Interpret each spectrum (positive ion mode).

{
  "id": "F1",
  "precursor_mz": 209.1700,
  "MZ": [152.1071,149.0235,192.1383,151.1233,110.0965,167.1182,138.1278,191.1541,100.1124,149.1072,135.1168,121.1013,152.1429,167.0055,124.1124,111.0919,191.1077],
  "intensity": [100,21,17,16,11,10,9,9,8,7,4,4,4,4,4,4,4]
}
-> Formula: undetermined. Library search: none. Observed at 5223 s.

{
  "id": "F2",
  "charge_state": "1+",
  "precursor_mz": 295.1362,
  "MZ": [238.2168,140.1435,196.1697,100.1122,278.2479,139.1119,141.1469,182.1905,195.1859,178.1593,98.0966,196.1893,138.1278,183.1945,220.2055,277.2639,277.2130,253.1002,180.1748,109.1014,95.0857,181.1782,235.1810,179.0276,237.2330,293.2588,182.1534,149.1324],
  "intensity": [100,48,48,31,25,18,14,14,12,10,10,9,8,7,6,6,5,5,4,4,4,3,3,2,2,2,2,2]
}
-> Low-mass fragments fit 100.1122 C6H14N+, 98.0966 C6H12N+. Formula: undetermined. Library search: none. Observed at 5226 s.

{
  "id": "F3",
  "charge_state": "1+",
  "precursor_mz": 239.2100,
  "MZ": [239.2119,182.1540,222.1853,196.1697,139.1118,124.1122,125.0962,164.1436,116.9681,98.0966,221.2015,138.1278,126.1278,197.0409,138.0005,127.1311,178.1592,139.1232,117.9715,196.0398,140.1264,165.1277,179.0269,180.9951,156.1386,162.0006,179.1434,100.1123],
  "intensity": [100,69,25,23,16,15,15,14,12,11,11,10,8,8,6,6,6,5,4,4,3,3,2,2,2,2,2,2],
  "label": ["C14H27N2O+ precursor","C11H20NO+ (loss of C3H7N)","C14H24NO+ (loss of NH3)","C12H22NO+ (loss of C2H5N)","C9H15O+","C8H14N+","C8H13O+","C11H18N+ (loss of C3H9NO)","","C6H12N+","C14H25N2+ (loss of H2O)","C9H16N+","C8H16N+","","","","C12H20N+ (loss of C2H7NO)","C8H15N2+","","","","C11H17O+ (loss of C3H10N2)","","","","","",""]
}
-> Likely formula C14H26N2O ([M+H]+, ion C14H27N2O+). Estimated probability 0.71. Observed at 5236 s.

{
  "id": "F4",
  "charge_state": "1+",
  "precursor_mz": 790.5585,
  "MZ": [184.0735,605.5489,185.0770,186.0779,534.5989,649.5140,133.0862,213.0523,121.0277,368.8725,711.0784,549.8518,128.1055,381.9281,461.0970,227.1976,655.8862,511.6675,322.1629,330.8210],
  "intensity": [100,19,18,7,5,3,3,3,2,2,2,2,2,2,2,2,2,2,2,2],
  "label": ["C5H15NO4P+","C39H73O4+","","","C37H76N+","","","","","","","","","","","","","","",""]
}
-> Likely formula C42H80NO10P ([M+H]+, ion C42H81NO10P+). Class: Glycerophospholipids. Estimated probability 0.89. Observed at 5242 s.

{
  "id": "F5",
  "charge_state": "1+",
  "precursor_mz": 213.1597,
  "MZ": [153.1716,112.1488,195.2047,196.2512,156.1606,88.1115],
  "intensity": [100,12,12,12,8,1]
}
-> Composition C11H21N2O2+; not identified further. This scan alone may not settle the call. Much of the strong signal is not assigned to this ion. Observed at 5252 s.

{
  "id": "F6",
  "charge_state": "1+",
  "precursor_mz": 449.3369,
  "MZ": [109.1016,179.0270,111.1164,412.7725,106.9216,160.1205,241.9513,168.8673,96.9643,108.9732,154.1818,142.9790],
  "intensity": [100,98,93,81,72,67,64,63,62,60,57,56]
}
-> Ion formula probably C26H45N2O4+. This scan alone may not settle the call. Observed at 5252 s.

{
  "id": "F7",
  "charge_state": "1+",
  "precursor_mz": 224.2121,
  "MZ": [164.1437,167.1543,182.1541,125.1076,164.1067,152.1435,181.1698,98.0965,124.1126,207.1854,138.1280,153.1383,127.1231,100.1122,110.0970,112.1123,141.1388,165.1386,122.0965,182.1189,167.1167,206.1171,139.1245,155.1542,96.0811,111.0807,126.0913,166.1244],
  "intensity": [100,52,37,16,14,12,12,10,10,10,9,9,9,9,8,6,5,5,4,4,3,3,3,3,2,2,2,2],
  "label": ["C11H18N+ (loss of C2H8N2)","C10H19N2+ (loss of C3H7N)","","C7H13N2+ (loss of C6H13N)","","C10H18N+ (loss of C3H8N2)","C11H21N2+ (loss of C2H5N)","C6H12N+","C8H14N+","C13H23N2+ (loss of NH3)","C9H16N+ (loss of C4H10N2)","C9H17N2+ (loss of C4H9N)","C7H15N2+ (loss of C6H11N)","C6H14N+","C7H12N+","C7H14N+","C8H17N2+ (loss of C5H9N)","C10H17N2+ (loss of C3H9N)","C8H12N+","","","","","","","","",""]
}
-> Likely formula C13H25N3 ([M+H]+, ion C13H26N3+). Estimated probability 0.87. Observed at 5253 s.
Candidates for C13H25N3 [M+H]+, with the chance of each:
0.11 CC(C)C1N2CC3(C)CN1CC(C)(C2)C3N
0.89 not listed

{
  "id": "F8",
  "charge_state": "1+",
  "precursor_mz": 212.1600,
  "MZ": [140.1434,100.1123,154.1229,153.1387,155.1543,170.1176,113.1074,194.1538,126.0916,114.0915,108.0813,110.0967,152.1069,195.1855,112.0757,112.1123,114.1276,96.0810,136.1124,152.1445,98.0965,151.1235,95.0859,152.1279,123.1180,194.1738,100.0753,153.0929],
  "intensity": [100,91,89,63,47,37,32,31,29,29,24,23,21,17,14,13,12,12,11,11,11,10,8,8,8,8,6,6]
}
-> Formula: undetermined. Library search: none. Observed at 5257 s.

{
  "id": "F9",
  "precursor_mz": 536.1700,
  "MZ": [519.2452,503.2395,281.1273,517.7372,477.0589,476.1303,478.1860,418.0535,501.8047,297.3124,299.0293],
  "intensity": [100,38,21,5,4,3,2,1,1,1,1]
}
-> Likely siloxane background ion. This scan alone may not settle the call. Estimated probability 0.93. Observed at 5261 s.

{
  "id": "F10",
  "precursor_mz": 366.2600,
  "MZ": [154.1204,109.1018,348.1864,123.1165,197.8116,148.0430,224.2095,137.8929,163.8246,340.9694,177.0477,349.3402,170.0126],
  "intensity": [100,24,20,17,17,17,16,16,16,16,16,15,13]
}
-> Low-mass fragments fit 123.1165 C9H15+, 109.1018 C8H13+. Formula: undetermined. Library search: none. Observed at 5261 s.

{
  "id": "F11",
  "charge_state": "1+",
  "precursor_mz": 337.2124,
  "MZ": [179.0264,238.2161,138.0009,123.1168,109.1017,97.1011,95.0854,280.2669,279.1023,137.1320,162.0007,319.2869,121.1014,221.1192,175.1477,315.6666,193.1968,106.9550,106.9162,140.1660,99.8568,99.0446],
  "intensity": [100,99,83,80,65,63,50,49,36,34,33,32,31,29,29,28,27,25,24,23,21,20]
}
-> Low-mass fragments fit 137.1320 C10H17+, 123.1168 C9H15+, 121.1014 C9H13+, 109.1017 C8H13+, 99.0446 C5H7O2+, 97.1011 C7H13+, 95.0854 C7H11+. Formula: undetermined. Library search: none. Observed at 5262 s.

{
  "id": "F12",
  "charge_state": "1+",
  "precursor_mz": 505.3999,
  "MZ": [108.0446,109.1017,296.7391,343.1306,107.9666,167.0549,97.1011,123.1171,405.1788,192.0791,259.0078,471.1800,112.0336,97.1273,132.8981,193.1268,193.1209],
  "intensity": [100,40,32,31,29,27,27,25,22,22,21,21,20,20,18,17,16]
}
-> Low-mass fragments fit 123.1171 C9H15+, 109.1017 C8H13+, 97.1011 C7H13+. Formula: undetermined. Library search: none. Observed at 5265 s.

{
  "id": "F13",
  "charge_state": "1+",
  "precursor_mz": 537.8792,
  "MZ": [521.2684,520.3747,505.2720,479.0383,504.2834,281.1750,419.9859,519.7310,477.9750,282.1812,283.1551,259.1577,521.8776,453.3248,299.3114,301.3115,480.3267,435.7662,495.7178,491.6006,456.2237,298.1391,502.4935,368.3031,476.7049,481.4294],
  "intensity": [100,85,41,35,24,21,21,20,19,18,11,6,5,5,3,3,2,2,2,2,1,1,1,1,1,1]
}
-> Likely inorganic or metal-containing ion. This scan alone may not settle the call. Estimated probability 0.78. Observed at 5269 s.

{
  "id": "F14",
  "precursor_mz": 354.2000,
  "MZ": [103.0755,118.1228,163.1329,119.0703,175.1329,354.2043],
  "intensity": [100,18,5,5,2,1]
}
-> Low-mass fragments fit 163.1329 C8H19O3+, 119.0703 C5H11O3+, 118.1228 C6H16NO+. Candidate ion formulas, none certain: C17H28N3O5+ 0.10. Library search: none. Observed at 5270 s.

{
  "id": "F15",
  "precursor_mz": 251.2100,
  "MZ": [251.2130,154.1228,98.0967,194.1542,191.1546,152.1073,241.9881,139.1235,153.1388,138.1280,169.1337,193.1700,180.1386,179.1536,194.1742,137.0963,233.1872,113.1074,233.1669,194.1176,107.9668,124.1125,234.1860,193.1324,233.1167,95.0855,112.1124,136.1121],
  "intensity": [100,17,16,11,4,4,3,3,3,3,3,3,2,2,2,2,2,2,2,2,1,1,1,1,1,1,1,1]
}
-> Candidate ion formulas, none certain: C15H27N2O+ 0.64. Top candidate: [M+H]+ of C15H26N2O. Under C15H27N2O+: main product ions: 234.1860 C15H24NO+, 194.1542 C12H20NO+, 193.1700 C12H21N2+, 193.1324 C11H17N2O+, 191.1546 C12H19N2+, 180.1386 C11H18NO+, 179.1536 C11H19N2+, 169.1337 C9H17N2O+, 154.1228 C9H16NO+, 153.1388 C9H17N2+, 152.1073 C9H14NO+, 139.1235 C8H15N2+, 138.1280 C9H16N+, 137.0963 C9H13O+, 136.1121 C9H14N+, 124.1125 C8H14N+, 113.1074 C6H13N2+, 112.1124 C7H14N+, 98.0967 C6H12N+, 95.0855 C7H11+. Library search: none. Observed at 5276 s.

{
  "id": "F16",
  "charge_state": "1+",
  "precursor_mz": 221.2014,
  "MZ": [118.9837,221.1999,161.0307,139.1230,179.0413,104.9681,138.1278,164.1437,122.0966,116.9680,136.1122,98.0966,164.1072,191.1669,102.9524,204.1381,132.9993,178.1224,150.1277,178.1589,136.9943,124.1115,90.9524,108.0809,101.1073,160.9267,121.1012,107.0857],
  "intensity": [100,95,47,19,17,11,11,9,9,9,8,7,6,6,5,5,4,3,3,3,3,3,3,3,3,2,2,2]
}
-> Low-mass fragments fit 164.1437 C11H18N+, 139.1230 C8H15N2+, 138.1278 C9H16N+, 136.1122 C9H14N+, 122.0966 C8H12N+, 98.0966 C6H12N+. Formula: undetermined. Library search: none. Observed at 5278 s.

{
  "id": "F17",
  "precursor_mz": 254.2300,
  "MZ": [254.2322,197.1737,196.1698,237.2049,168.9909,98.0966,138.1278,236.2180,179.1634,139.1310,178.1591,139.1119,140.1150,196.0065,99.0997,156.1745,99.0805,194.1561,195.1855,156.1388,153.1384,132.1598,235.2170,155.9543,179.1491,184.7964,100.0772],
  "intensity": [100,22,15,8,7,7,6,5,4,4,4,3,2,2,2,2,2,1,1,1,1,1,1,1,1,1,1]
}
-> Ion formula probably C15H29N2O+. What was isolated is the M+1 isotope of that ion. Observed at 5279 s.

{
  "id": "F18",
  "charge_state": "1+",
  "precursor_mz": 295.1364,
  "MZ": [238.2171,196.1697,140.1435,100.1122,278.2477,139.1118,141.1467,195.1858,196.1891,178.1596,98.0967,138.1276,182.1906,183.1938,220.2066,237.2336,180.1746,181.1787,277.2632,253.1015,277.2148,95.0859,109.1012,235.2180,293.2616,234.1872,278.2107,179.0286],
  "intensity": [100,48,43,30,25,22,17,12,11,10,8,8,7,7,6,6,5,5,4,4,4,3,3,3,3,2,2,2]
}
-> Low-mass fragments fit 100.1122 C6H14N+, 98.0967 C6H12N+. Formula: undetermined. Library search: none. Observed at 5288 s.

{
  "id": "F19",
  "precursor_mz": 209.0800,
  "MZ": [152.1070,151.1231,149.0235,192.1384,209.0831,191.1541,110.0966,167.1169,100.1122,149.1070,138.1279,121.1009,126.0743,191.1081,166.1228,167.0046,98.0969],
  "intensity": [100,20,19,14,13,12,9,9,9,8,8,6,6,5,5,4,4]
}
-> Ion formula probably C11H13O4+. This scan alone may not settle the call. Observed at 5289 s.

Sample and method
Organism or sample type: Homo sapiens
Instrument: LTQ Orbitrap Velos
Time: 24 h
Treatment: mock infection
Material: primary human airway epithelial cells
Method: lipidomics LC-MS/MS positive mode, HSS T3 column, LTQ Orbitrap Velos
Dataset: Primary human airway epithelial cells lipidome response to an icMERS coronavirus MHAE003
